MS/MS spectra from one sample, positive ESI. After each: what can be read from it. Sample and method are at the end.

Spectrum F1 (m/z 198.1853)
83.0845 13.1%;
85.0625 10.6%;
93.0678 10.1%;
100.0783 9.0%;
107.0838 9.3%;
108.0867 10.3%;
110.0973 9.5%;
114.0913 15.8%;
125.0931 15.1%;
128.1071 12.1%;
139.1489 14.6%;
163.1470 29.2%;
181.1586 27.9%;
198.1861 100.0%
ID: The ion is C12H24NO+. Observed at 228 s.

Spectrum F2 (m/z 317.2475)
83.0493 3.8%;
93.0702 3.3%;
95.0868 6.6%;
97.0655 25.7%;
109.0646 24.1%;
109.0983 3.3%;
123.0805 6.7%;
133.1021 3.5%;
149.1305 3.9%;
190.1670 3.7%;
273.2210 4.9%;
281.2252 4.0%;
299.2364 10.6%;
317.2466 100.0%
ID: [M+H]+ of C21H32O2; best candidate, uncertain: 20-hydroxypregn-4-en-3-one, CC(O)C1CCC2C3CCC4=CC(=O)CCC4(C)C3CCC12C. Class: Steroids and steroid derivatives. (p = 0.53). Observed at 228 s.
Candidates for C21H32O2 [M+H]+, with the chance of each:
20-hydroxypregn-4-en-3-one, CC(O)C1CCC2C3CCC4=CC(=O)CCC4(C)C3CCC12C 0.53
Calusterone, CC1CC2=CC(=O)CCC2(C)C2CCC3(C)C(CCC3(C)O)C12 0.07
CC1CC2=CC(=O)CCC2(C)C2CCC3(C)C(O)CCC3C12C 0.04
other 0.36
Peak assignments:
83.0493 C5H7O+
93.0702 C7H9+
97.0655 C6H9O+
109.0646 C7H9O+
123.0805 C8H11O+
133.1021 C10H13+
273.2210 C19H29O+ loss of C2H4O
281.2252 C21H29+ loss of 2 H2O
299.2364 C21H31O+ loss of H2O
317.2466 C21H33O2+ precursor

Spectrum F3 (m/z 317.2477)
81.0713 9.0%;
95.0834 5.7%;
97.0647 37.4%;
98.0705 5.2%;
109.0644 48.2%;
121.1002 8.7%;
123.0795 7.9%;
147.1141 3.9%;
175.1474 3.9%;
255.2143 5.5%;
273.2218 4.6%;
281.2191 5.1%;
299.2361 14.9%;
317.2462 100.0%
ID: The ion is C21H33O2+. Class: Steroids and steroid derivatives. A better scan would help confirm this. (p = 0.98). Observed at 229 s.
Candidates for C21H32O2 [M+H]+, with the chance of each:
20-hydroxypregn-4-en-3-one, CC(O)C1CCC2C3CCC4=CC(=O)CCC4(C)C3CCC12C 0.19
CCC12CCC3C(CCC4=CC(=O)CCC43C)C1CCC2(C)O 0.08
CC1CC2=CC(=O)CCC2(C)C2CCC3(C)C(O)CCC3C12C 0.08
CC12CCC(=O)C=C1CCC1C2C(O)CC2(C)C1CCC2(C)C 0.08
CC1(C)CC2C3CCC4=CC(=O)CCC4(C)C3CCC2(C)C1O 0.05
other 0.52
Peak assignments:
97.0647 C6H9O+
109.0644 C7H9O+
123.0795 C8H11O+
175.1474 C13H19+
273.2218 C19H29O+ loss of C2H4O
299.2361 C21H31O+ loss of H2O
317.2462 C21H33O2+ precursor

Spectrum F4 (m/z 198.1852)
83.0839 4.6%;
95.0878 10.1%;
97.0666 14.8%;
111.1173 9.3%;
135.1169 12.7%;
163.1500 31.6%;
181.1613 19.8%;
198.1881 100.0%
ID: Fragments with one fitting formula: 111.1173 C8H15+. No confident formula. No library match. Observed at 229 s.

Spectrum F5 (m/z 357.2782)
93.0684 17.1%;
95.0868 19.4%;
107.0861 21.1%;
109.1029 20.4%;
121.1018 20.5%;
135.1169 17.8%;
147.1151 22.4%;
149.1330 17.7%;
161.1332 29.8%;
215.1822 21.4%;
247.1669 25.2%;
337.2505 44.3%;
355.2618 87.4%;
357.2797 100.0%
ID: The ion is C24H37O2+. Observed at 231 s.

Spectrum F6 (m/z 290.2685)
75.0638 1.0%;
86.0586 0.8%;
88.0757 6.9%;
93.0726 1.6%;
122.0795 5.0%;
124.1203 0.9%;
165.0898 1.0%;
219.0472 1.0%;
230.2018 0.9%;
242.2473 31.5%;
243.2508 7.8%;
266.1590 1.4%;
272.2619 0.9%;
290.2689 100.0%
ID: Tentative composition C16H36NO3+. A better scan would help confirm this. (p = 0.83). Observed at 231 s.
Peak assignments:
88.0757 C4H10NO+
242.2473 C15H32NO+ loss of CH4O2
290.2689 C16H36NO3+ precursor

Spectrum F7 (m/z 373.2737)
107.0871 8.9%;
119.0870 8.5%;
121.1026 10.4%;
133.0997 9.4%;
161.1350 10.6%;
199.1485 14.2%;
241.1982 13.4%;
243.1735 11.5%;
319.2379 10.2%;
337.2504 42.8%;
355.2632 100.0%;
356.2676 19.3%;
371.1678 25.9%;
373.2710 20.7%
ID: The ion is C24H37O3+. Observed at 231 s.

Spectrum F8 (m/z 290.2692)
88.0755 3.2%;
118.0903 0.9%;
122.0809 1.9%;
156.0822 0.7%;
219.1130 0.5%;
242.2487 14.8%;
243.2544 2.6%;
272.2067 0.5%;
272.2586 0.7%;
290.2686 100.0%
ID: Ion C16H36NO3+, likely [M+H]+ of C16H35NO3; structure open. Class: Organonitrogen compounds. (p = 0.81). Observed at 232 s.
Candidates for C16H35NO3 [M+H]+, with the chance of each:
N,N-bis(2-hydroxyethyl)dodecan-1-amine oxide, CCCCCCCCCCCC[N+]([O-])(CCO)CCO 0.46
other 0.54
Peak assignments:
88.0755 C4H10NO+
122.0809 C4H12NO3+
242.2487 C15H32NO+ loss of CH4O2
272.2586 C16H34NO2+ loss of H2O
290.2686 C16H36NO3+ precursor

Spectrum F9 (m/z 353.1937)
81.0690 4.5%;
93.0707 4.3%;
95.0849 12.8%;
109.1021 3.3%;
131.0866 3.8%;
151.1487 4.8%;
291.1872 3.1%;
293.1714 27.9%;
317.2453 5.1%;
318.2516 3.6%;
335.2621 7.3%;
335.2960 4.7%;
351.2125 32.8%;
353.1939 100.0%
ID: Tentative composition C17H30NaO6+. A better scan would help confirm this. (p = 0.84). Observed at 232 s.
Peak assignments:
81.0690 C6H9+
93.0707 C7H9+
95.0849 C7H11+
109.1021 C8H13+
151.1487 C11H19+
293.1714 C15H26NaO4+ loss of C2H4O2
353.1939 C17H30NaO6+ precursor

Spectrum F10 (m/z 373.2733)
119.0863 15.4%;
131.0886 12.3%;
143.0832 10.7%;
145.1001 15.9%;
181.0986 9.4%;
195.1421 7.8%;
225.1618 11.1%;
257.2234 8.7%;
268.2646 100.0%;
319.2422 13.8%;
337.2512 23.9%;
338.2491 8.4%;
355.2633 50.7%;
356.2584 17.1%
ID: The ion is C24H37O3+. Observed at 233 s.

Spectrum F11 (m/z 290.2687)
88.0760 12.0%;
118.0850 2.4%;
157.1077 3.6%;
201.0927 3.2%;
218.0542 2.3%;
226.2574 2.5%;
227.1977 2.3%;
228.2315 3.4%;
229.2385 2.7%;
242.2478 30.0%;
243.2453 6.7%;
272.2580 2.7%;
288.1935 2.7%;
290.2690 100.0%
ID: Ion C16H36NO3+, likely [M+H]+ of C16H35NO3; structure open. (p = 0.74). Observed at 233 s.
Peak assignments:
88.0760 C4H10NO+
228.2315 C14H30NO+ loss of C2H6O2
242.2478 C15H32NO+ loss of CH4O2
272.2580 C16H34NO2+ loss of H2O
290.2690 C16H36NO3+ precursor

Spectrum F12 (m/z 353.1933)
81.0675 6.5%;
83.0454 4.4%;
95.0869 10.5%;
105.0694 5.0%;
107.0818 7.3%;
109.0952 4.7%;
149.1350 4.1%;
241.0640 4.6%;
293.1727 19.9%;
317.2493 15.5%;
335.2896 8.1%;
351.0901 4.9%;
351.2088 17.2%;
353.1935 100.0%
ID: Tentative composition C17H30NaO6+. Observed at 233 s.

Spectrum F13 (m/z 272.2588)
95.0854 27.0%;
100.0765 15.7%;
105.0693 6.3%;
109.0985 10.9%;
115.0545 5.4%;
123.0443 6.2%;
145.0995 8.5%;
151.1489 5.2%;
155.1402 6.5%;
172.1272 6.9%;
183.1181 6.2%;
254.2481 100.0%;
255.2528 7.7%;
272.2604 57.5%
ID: Losses from the precursor: H2O to 254.2481. Ranked ion formulas (unconfirmed): C16H34NO2+, score 0.90. If right, neutral C16H33NO2, [M+H]+. If C16H34NO2+: assigned ions: 254.2481 C16H32NO+, 105.0693 C8H9+, 100.0765 C5H10NO+, 95.0854 C7H11+. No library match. Observed at 234 s.

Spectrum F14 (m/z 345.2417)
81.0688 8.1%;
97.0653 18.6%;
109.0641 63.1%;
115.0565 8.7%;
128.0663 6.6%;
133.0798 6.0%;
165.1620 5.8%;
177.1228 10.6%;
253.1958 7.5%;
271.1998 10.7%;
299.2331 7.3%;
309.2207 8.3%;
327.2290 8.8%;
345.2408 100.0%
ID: Tentatively Testosterone propionate, CCC(=O)OC1CCC2C3CCC4=CC(=O)CCC4(C)C3CCC12C or a related isomer (C22H32O3, [M+H]+). Class: Steroids and steroid derivatives. (p = 0.56). Observed at 235 s.
Candidates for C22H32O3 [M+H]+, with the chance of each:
Testosterone propionate, CCC(=O)OC1CCC2C3CCC4=CC(=O)CCC4(C)C3CCC12C 0.40
3-oxo-23,24-bisnor-4-cholenoate, CC(C(=O)O)C1CCC2C3CCC4=CC(=O)CCC4(C)C3CCC12C 0.09
CC12CCC(=O)C=C1CCC1C2CCC2(C)C1CCC21CCC(O)O1 0.05
other 0.46
Peak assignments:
97.0653 C6H9O+
109.0641 C7H9O+
253.1958 C19H25+ loss of C3H8O3
309.2207 C22H29O+ loss of 2 H2O
345.2408 C22H33O3+ precursor

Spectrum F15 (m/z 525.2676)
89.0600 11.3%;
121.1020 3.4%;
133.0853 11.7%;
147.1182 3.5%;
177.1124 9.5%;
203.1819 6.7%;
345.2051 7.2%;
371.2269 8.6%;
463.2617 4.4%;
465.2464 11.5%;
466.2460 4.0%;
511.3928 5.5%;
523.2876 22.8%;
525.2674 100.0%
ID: Tentative composition C25H42NaO10+. A better scan would help confirm this. (p = 0.78). Observed at 237 s.
Peak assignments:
89.0600 C4H9O2+
121.1020 C9H13+
133.0853 C6H13O3+
177.1124 C8H17O4+
345.2051 C19H30NaO4+
371.2269 C16H35O9+
465.2464 C23H38NaO8+ loss of C2H4O2
525.2674 C25H42NaO10+ precursor

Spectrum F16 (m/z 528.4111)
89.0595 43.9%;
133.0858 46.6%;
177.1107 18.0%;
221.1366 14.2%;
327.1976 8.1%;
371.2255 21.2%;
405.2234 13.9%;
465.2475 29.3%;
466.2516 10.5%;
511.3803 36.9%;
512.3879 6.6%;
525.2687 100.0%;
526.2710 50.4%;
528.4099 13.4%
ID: Tentative composition C26H58NO9+. A better scan would help confirm this. Observed at 238 s.

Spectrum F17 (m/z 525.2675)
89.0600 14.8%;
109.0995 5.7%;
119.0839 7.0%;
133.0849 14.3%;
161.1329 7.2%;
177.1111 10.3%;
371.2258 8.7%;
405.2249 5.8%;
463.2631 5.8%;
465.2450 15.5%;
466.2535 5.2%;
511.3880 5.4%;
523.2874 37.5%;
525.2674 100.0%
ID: Tentative composition C25H42NaO10+. A better scan would help confirm this. (p = 0.79). Observed at 238 s.
Peak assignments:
89.0600 C4H9O2+
133.0849 C6H13O3+
161.1329 C12H17+
177.1111 C8H17O4+
405.2249 C21H34NaO6+
465.2450 C23H38NaO8+ loss of C2H4O2
466.2535 C23H39NaO8+•
525.2674 C25H42NaO10+ precursor

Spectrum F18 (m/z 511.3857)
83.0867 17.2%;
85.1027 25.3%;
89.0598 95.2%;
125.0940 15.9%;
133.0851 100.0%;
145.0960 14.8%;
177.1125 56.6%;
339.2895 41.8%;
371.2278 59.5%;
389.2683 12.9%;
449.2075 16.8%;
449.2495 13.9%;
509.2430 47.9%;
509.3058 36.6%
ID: Tentative composition C26H55O9+. A better scan would help confirm this. Observed at 238 s.

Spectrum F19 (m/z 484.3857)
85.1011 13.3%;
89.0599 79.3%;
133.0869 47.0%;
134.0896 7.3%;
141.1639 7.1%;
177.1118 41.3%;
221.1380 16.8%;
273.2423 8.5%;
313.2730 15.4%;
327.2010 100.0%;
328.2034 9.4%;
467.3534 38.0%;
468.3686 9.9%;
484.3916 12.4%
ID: Tentatively CCCCCCCCCCOCCOCCOCCOCCOCCOCCOCCO or a related isomer (C24H50O8, [M+NH4]+). Class: Organooxygen compounds. (p = 0.55). Observed at 239 s.
Candidates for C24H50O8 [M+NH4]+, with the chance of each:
CCCCCCCCCCOCCOCCOCCOCCOCCOCCOCCO 0.55
CC(C)CCCCCCCOCCOCCOCCOCCOCCOCCOCCO 0.06
other 0.39
Peak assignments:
85.1011 C6H13+
89.0599 C4H9O2+
141.1639 C10H21+
177.1118 C8H17O4+
221.1380 C10H21O5+
327.2010 C14H31O8+

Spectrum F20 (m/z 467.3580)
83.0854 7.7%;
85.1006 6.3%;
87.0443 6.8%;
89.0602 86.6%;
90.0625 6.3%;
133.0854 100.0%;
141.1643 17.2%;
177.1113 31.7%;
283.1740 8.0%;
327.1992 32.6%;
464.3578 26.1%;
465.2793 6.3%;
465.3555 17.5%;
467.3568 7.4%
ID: Ion C24H51O8+, likely [M+H]+ of C24H50O8; structure open. Class: Organooxygen compounds. (p = 0.94). Observed at 239 s.
Candidates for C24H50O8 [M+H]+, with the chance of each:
CCCCCCCCCCOCCOCCOCCOCCOCCOCCOCCO 0.16
other 0.84
Peak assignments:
83.0854 C6H11+
85.1006 C6H13+
87.0443 C4H7O2+
89.0602 C4H9O2+
133.0854 C6H13O3+
141.1643 C10H21+
177.1113 C8H17O4+
283.1740 C12H27O7+
467.3568 C24H51O8+ precursor

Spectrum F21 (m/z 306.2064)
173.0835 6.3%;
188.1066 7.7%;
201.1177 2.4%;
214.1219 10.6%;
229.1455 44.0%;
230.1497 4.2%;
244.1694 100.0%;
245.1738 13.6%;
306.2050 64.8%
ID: Ion C18H28NO3+, likely [M+H]+ of C18H27NO3; structure open. (p = 0.82). Observed at 242 s.
Peak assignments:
188.1066 C12H14NO+
229.1455 C15H19NO+•
244.1694 C16H22NO+ loss of C2H6O2
306.2050 C18H28NO3+ precursor

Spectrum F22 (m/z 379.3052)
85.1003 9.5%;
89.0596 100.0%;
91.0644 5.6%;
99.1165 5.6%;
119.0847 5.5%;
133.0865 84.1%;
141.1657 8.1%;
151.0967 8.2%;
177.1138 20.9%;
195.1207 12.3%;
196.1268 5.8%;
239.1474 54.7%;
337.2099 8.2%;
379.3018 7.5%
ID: Tentative composition C20H43O6+. A better scan would help confirm this. (p = 0.89). Observed at 242 s.
Candidates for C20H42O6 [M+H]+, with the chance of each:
2-[2-[2-[2-(2-decoxyethoxy)ethoxy]ethoxy]ethoxy]ethanol, CCCCCCCCCCOCCOCCOCCOCCOCCO 0.26
CC(C)CCCCCCCOCCOCCOCCOCCOCCO 0.10
CCCCCCC(C)CCOCCOCCOCCOCCOCCO 0.07
CCCCCCCC(C)COCCOCCOCCOCCOCCO 0.03
CCCCCC(CC)CCOCCOCCOCCOCCOCCO 0.03
other 0.51
Peak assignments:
85.1003 C6H13+
89.0596 C4H9O2+
99.1165 C7H15+
119.0847 C9H11+
133.0865 C6H13O3+
151.0967 C6H15O4+
379.3018 C20H43O6+ precursor

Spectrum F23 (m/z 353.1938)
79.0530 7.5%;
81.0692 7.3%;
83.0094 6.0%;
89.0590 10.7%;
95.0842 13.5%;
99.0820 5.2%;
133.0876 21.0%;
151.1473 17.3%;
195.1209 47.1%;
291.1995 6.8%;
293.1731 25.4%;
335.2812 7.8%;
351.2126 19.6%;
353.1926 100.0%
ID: Tentative composition C17H30NaO6+. A better scan would help confirm this. Observed at 244 s.

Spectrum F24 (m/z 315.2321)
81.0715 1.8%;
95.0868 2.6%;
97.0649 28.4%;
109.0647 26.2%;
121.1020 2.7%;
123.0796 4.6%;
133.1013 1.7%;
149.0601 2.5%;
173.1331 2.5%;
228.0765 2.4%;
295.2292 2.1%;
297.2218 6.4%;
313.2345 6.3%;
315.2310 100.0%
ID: [M+H]+ of C21H30O2; best candidate, uncertain: progesterone, CC(=O)C1CCC2C3CCC4=CC(=O)CCC4(C)C3CCC12C. Class: Steroids and steroid derivatives. (p = 0.53). Observed at 245 s.
Candidates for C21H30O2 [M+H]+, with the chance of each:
progesterone, CC(=O)C1CCC2C3CCC4=CC(=O)CCC4(C)C3CCC12C 0.53
CC(=O)C1CCC2C1CCC1(C)C2CCC2=CC(=O)CCC21C 0.16
CC(=O)C1CCC2C3CCC4=CC(=O)CCC4C3(C)CCC12C 0.06
CC(=O)C1CCC2C3CCC4=CCC(=O)CC4(C)C3CCC12C 0.04
other 0.21
Peak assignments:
97.0649 C6H9O+
109.0647 C7H9O+
121.1020 C9H13+
123.0796 C8H11O+
133.1013 C10H13+
149.0601 C9H9O2+
173.1331 C13H17+
297.2218 C21H29O+ loss of H2O
315.2310 C21H31O2+ precursor

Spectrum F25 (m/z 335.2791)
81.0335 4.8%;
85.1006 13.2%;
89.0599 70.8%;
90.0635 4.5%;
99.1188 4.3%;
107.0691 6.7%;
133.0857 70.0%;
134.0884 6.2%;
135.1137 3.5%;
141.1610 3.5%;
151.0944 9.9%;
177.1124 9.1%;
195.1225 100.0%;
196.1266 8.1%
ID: Tentatively 2-[2-[2-(2-decoxyethoxy)ethoxy]ethoxy]ethanol, CCCCCCCCCCOCCOCCOCCOCCO or a related isomer (C18H38O5, [M+H]+). Class: Organooxygen compounds. (p = 0.55). Observed at 245 s.
Candidates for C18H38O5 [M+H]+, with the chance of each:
2-[2-[2-(2-decoxyethoxy)ethoxy]ethoxy]ethanol, CCCCCCCCCCOCCOCCOCCOCCO 0.55
2-[2-[2-[2-(3-methylnonoxy)ethoxy]ethoxy]ethoxy]ethanol, CCCCCCC(C)CCOCCOCCOCCOCCO 0.06
2-[2-[2-[2-(2-methylnonoxy)ethoxy]ethoxy]ethoxy]ethanol, CCCCCCCC(C)COCCOCCOCCOCCO 0.03
other 0.36
Peak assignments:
81.0335 C5H5O+
85.1006 C6H13+
195.1225 C8H19O5+

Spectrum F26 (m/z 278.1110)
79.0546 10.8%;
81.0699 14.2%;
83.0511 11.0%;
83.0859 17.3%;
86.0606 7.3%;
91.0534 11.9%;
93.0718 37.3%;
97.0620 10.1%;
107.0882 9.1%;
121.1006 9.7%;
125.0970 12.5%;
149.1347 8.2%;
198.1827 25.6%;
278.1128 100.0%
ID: Fragments with one fitting formula: 121.1006 C9H13+, 86.0606 C4H8NO+, 83.0859 C6H11+, 81.0699 C6H9+, 79.0546 C6H7+. No confident formula. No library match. Observed at 245 s.

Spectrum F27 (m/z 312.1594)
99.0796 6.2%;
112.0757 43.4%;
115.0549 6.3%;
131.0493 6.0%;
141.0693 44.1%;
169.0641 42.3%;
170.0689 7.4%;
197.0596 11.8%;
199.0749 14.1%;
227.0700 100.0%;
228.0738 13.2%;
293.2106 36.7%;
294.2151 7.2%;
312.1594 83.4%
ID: [M+H]+ of C19H21NO3; best candidate, uncertain: Piperettine, O=C(C=CC=CC=Cc1ccc2c(c1)OCO2)N1CCCCC1. Class: Benzodioxoles. (p = 0.70). Observed at 246 s.
Candidates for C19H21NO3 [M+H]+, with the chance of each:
Piperettine, O=C(C=CC=CC=Cc1ccc2c(c1)OCO2)N1CCCCC1 0.70
other 0.30
Peak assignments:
99.0796 C6H11O+
112.0757 C6H10NO+
115.0549 C9H7+
131.0493 C9H7O+
141.0693 C11H9+
169.0641 C12H9O+
197.0596 C13H9O2+
199.0749 C13H11O2+
227.0700 C14H11O3+ loss of C5H11N
312.1594 C19H22NO3+ precursor

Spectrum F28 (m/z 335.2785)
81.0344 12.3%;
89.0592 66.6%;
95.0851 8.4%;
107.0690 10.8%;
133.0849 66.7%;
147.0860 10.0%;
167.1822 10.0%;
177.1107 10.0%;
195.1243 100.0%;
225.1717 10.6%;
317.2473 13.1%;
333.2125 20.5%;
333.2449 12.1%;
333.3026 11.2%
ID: The ion is C18H39O5+. A better scan would help confirm this. Observed at 247 s.

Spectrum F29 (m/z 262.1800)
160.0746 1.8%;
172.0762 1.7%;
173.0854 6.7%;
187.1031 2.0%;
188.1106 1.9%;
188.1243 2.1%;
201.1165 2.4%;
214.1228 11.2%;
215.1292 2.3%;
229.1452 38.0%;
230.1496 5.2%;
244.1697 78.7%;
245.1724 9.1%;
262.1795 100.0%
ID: Ion C16H24NO2+, likely [M+H]+ of C16H23NO2; structure open. A better scan would help confirm this. (p = 0.74). Observed at 247 s.
Peak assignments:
214.1228 C14H16NO+ loss of C2H8O
229.1452 C15H19NO+•
244.1697 C16H22NO+ loss of H2O
262.1795 C16H24NO2+ precursor

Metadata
Organism or sample type: Homo sapiens
Mass spectrometer: maXis
Study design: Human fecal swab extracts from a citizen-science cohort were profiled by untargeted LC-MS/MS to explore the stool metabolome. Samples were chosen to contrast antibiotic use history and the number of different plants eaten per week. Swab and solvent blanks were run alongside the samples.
Extract: 90% ethanol
Material: feces (swab extract)
Dataset: AMG 500 09202016
Keywords: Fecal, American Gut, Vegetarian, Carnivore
